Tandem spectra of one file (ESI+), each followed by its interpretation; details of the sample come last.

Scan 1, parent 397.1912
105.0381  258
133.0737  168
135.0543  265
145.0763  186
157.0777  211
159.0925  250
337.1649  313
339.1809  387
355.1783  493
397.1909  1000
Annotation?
By mass alone: 145.0763 C9H9N2+. Elutes at 4.1 min.

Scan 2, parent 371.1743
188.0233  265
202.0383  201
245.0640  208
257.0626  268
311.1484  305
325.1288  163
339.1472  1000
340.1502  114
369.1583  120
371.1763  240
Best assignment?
Losses from the precursor: CH4O to 339.1472. Elutes at 3.9 min.

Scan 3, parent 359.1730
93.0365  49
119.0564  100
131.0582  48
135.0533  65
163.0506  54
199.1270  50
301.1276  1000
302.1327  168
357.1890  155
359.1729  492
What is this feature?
Reads as metal adduct ion. Elutes at 1.1 min.

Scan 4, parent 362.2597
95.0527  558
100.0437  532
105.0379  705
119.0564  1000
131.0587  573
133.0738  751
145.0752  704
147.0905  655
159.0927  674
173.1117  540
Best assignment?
Unassigned. Elutes at 2.8 min.

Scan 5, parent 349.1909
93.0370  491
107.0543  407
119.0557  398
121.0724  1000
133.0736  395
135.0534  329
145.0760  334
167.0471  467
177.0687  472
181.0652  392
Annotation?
By mass alone: 145.0760 C9H9N2+. Formula candidates: C14H29N4O4S+, score 0.10. Elutes at 3.4 min.

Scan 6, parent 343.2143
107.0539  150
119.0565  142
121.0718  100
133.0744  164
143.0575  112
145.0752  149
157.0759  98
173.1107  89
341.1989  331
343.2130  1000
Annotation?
By mass alone: 157.0759 C10H9N2+. Elutes at 3.6 min.

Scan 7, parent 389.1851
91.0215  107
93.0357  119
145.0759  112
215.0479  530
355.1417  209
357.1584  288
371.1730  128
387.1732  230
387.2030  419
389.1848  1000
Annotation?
Losses from the precursor: H2O to 371.1730, CH4O to 357.1584. By mass alone: 145.0759 C9H9N2+. Elutes at 2.8 min.

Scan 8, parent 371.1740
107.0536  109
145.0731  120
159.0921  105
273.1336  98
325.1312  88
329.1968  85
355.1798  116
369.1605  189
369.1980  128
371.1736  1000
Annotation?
Losses from the precursor: C2H6O to 325.1312. Elutes at 3.2 min.

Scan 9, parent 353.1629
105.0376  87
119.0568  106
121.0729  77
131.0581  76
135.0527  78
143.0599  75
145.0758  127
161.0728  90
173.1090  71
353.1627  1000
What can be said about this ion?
By mass alone: 145.0758 C9H9N2+, 143.0599 C9H7N2+. Elutes at 3.1 min.

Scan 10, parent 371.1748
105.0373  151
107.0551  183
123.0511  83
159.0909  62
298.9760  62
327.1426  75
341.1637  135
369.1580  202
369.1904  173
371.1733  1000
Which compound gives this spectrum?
Losses from the precursor: CH2O to 341.1637. Elutes at 1.9 min.

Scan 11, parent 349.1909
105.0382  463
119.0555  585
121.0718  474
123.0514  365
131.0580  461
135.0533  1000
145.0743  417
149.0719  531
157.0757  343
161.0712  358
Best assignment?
By mass alone: 157.0757 C10H9N2+. Elutes at 2.4 min.

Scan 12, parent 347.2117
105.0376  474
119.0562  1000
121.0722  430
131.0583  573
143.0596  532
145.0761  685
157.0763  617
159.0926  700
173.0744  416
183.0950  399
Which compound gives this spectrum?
By mass alone: 157.0763 C10H9N2+, 145.0761 C9H9N2+. Elutes at 3.9 min.

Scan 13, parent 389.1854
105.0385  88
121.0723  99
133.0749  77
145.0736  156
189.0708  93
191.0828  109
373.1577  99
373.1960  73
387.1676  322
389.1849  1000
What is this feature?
Ion formula probably C24H25N2O3+. Possibly formed in the source. Elutes at 0.6 min.

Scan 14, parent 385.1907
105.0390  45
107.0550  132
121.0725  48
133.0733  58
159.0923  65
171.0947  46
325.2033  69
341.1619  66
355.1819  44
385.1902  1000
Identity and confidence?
Unassigned. Elutes at 4.4 min.

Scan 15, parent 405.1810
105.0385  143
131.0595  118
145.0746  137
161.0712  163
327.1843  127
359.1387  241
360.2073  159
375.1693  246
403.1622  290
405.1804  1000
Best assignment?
Ion formula probably C24H25N2O4+. This scan alone may not settle the call. Elutes at 0.6 min.

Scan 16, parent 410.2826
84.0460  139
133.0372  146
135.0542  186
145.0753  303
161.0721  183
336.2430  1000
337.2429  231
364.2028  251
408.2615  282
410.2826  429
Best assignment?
Unassigned. Elutes at 0.4 min.

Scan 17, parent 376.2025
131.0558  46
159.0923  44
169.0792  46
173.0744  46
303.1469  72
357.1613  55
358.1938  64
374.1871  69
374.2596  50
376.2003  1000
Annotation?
Ion formula probably C23H26N3O2+. Elutes at 1.2 min.

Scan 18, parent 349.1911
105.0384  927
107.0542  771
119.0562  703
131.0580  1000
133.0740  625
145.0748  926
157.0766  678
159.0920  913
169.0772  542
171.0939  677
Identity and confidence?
No annotation. Elutes at 4.0 min.

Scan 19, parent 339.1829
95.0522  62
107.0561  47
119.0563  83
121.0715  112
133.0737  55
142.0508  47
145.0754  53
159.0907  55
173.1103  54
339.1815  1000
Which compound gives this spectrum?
No annotation. Elutes at 4.0 min.

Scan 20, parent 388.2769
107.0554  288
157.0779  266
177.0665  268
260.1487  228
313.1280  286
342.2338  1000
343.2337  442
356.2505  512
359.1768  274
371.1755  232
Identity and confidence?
Losses from the precursor: CH4O to 356.2505, C2H6O to 342.2338. Elutes at 3.2 min.

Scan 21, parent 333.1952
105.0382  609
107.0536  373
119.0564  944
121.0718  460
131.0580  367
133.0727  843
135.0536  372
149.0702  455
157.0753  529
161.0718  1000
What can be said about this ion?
No confident match or formula. Elutes at 1.5 min.

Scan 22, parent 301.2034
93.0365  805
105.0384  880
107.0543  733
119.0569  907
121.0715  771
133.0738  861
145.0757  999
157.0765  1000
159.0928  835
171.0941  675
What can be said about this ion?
By mass alone: 157.0765 C10H9N2+, 145.0757 C9H9N2+. Elutes at 2.9 min.

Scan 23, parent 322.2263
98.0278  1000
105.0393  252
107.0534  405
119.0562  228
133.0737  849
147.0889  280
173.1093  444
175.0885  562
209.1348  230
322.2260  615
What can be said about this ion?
Formula candidates: C14H33N3O3P+, score 0.45. Elutes at 0.6 min.

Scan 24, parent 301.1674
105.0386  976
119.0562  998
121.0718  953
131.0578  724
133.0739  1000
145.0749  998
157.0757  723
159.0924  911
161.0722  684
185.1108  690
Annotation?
By mass alone: 157.0757 C10H9N2+. Elutes at 3.1 min.

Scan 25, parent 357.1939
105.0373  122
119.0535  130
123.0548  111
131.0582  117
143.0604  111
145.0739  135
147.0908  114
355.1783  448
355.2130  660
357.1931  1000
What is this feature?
By mass alone: 143.0604 C9H7N2+, 123.0548 C6H7N2O+. Elutes at 1.4 min.

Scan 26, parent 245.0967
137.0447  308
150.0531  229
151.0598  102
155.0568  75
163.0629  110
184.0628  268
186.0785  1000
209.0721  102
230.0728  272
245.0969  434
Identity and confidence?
Not annotated. Elutes at 0.3 min.

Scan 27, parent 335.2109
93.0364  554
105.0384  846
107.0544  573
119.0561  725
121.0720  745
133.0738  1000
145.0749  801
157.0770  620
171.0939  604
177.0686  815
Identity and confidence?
Unassigned. Elutes at 4.2 min.

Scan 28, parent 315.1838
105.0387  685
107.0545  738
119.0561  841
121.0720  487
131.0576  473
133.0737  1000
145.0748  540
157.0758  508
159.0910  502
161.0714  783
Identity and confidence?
By mass alone: 157.0758 C10H9N2+. Elutes at 1.6 min.

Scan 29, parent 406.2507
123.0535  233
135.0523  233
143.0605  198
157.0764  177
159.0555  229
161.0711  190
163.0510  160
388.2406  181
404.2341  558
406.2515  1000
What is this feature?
Losses from the precursor: H2O to 388.2406. By mass alone: 157.0764 C10H9N2+, 143.0605 C9H7N2+. Elutes at 0.4 min.

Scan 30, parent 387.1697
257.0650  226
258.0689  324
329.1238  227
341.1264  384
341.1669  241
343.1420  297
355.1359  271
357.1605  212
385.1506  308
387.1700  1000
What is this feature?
Losses from the precursor: C2H6O to 341.1264. Elutes at 0.9 min.

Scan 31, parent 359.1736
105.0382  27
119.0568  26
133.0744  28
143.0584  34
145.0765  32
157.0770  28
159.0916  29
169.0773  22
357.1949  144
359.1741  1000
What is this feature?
By mass alone: 145.0765 C9H9N2+. Elutes at 2.9 min.

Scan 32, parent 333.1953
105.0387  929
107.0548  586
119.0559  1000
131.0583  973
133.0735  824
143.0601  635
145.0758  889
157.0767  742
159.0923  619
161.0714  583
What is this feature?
By mass alone: 145.0758 C9H9N2+, 143.0601 C9H7N2+. Elutes at 3.7 min.

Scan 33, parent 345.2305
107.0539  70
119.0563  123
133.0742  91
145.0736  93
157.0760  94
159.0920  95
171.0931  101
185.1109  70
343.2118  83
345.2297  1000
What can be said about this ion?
By mass alone: 157.0760 C10H9N2+. Elutes at 4.5 min.

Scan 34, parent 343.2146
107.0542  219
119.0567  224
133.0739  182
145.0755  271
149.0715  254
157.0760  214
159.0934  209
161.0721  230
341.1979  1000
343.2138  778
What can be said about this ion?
By mass alone: 157.0760 C10H9N2+. Elutes at 4.1 min.

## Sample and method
Organism: Lobophytum sp.
Instrument: maXis
Sample metadata: material: soft coral extract
Dataset: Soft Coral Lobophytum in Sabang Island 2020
